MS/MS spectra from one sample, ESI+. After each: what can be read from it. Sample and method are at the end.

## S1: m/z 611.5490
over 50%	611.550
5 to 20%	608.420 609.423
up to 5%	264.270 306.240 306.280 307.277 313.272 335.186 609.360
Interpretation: The ion is C38H72N2NaO2+. This ion alone may not settle the call. Eluted at 11.2 min.

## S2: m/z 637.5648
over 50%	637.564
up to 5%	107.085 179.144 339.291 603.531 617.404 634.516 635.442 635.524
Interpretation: The ion is C40H74N2NaO2+. This ion alone may not settle the call. Eluted at 11.3 min.

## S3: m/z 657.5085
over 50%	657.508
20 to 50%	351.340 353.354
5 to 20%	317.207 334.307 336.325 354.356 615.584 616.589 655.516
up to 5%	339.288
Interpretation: Tentative composition C39H70NaO6+. A better scan would help confirm this. Eluted at 11.3 min.

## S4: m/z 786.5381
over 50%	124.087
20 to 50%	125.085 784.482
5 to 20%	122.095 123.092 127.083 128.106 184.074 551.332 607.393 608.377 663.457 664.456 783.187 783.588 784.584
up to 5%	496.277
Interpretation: Fragments with one fitting formula: 124.087 C6H10N3+, 123.092 C7H11N2+. No confident formula. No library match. Eluted at 11.8 min.

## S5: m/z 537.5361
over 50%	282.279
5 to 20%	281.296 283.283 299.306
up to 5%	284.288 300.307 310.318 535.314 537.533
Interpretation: [M+H]+ of C34H68N2O2; a weak lead is N-[2-(hexadecanoylamino)ethyl]hexadecanamide, CCCCCCCCCCCCCCCC(=O)NCCNC(=O)CCCCCCCCCCCCCCC or something close to it. Likely class: Fatty Acyls. Estimated probability 0.68. Eluted at 11.9 min.
Assigned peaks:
537.533 C34H69N2O2+ precursor
299.306 C18H39N2O+
282.279 C18H36NO+
281.296 C18H37N2+
Candidates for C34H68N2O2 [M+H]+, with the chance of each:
N-[2-(hexadecanoylamino)ethyl]hexadecanamide, CCCCCCCCCCCCCCCC(=O)NCCNC(=O)CCCCCCCCCCCCCCC (68%)
other (32%)

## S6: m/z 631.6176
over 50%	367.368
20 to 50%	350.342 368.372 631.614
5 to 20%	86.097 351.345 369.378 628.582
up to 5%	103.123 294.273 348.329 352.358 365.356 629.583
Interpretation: [M+H]+ of C41H78N2O2; a weak lead is N-[5-[[(Z)-octadec-9-enoyl]amino]pentyl]octadec-9-enamide, CCCCCCCCC=CCCCCCCCC(=O)NCCCCCNC(=O)CCCCCCCC=CCCCCCCCC or something close to it. Likely class: Fatty Acyls. Estimated probability 0.62. Eluted at 12.0 min.
Assigned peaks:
631.614 C41H79N2O2+ precursor
367.368 C23H47N2O+
350.342 C23H44NO+
86.097 C5H12N+
Candidates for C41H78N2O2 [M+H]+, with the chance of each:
N-[5-[[(Z)-octadec-9-enoyl]amino]pentyl]octadec-9-enamide, CCCCCCCCC=CCCCCCCCC(=O)NCCCCCNC(=O)CCCCCCCC=CCCCCCCCC (62%)
other (38%)

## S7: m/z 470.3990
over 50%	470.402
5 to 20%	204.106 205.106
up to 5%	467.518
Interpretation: Tentative composition C31H52NO2+. Eluted at 12.4 min.

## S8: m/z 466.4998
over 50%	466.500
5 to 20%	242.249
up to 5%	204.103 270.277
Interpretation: Tentative composition C31H64NO+. A better scan would help confirm this. Estimated probability 0.57. Eluted at 12.5 min.
Assigned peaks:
466.500 C31H64NO+ precursor
242.249 C15H32NO+
Candidates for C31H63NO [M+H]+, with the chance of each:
hentriacontanamide, CCCCCCCCCCCCCCCCCCCCCCCCCCCCCCC(N)=O (6%)
N-pentylhexacosanamide, CCCCCCCCCCCCCCCCCCCCCCCCCC(=O)NCCCCC (5%)
other (89%)

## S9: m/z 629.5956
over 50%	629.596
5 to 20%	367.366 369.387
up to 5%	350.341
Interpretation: The ion is C39H78N2NaO2+. This ion alone may not settle the call. Eluted at 12.9 min.

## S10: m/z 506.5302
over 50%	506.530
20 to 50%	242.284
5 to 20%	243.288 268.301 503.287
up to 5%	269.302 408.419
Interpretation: Tentative composition C34H68NO+. Estimated probability 0.73. Eluted at 13.1 min.
Assigned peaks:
506.530 C34H68NO+ precursor
408.419 C27H54NO+ (loss of C7H14)
268.301 C18H38N+
242.284 C16H36N+
Candidates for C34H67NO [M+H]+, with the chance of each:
N-hexadecyloctadec-9-enamide, CCCCCCCCC=CCCCCCCCC(=O)NCCCCCCCCCCCCCCCC (8%)
N-[(Z)-octadec-9-enyl]hexadecanamide, CCCCCCCCC=CCCCCCCCCNC(=O)CCCCCCCCCCCCCCC (6%)
other (86%)

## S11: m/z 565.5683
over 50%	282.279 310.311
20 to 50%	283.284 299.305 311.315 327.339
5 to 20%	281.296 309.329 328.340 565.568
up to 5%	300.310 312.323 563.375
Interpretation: [M+H]+ of C36H72N2O2; a weak lead is N-[2-(hexadecanoylamino)ethyl]octadecanamide, CCCCCCCCCCCCCCCCCC(=O)NCCNC(=O)CCCCCCCCCCCCCCC or something close to it. Likely class: Fatty Acyls. Estimated probability 0.64. Eluted at 13.1 min.
Assigned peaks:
565.568 C36H73N2O2+ precursor
327.339 C20H43N2O+
310.311 C20H40NO+
282.279 C18H36NO+
281.296 C18H37N2+
Candidates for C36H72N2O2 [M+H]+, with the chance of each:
N-[2-(hexadecanoylamino)ethyl]octadecanamide, CCCCCCCCCCCCCCCCCC(=O)NCCNC(=O)CCCCCCCCCCCCCCC (64%)
other (36%)

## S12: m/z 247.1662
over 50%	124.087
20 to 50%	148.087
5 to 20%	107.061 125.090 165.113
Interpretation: Tentative composition C12H19N6+. Estimated probability 0.74. Eluted at 13.2 min.
Assigned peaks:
165.113 C8H13N4+ (loss of C4H6N2)
148.087 C8H10N3+ (loss of C4H9N3)
124.087 C6H10N3+
107.061 C6H7N2+

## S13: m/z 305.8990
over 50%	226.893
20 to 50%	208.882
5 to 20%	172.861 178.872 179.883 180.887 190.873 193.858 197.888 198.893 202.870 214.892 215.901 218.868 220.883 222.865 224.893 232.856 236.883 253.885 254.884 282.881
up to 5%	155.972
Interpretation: Reads as inorganic or metal-containing ion. Estimated probability 0.80. Eluted at 13.3 min.

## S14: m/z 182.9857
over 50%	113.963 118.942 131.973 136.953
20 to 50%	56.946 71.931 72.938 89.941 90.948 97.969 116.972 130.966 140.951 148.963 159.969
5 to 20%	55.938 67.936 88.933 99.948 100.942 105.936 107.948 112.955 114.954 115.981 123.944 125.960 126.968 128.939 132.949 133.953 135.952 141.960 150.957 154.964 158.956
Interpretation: Reads as inorganic or metal-containing ion. Estimated probability 0.80. Eluted at 13.4 min.

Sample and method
Source given for the study: food metagenome
MS platform: maXis
Extract: ethanol-water
Material: food
Method: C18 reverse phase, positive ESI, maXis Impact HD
Project: GFOP - Food - Plate1-26;28
Tags: Food, Global FoodOmics, GFOP, Beverage
